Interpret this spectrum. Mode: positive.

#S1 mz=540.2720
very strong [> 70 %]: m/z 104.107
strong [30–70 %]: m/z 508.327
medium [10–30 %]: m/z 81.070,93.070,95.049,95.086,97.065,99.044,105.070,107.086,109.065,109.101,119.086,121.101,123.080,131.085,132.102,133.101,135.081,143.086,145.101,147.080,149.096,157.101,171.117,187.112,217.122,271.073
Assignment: Fragments with one fitting formula: 171.117 C13H15+, 157.101 C12H13+, 149.096 C10H13O+, 147.080 C10H11O+, 143.086 C11H11+, 135.081 C9H11O+, 132.102 C6H14NO2+, 131.085 C10H11+, 123.080 C8H11O+, 119.086 C9H11+, 109.101 C8H13+, 109.065 C7H9O+, 107.086 C8H11+, 105.070 C8H9+, 104.107 C5H14NO+, 99.044 C5H7O2+, 97.065 C6H9O+, 95.086 C7H11+, 95.049 C6H7O+, 93.070 C7H9+, 81.070 C6H9+. No formula scored well. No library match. Retention time: 8.8 min.

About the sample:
Source given for the study: Ocean Environmental Samples
Instrument: Q Exactive
Method: Q Exactive
Title: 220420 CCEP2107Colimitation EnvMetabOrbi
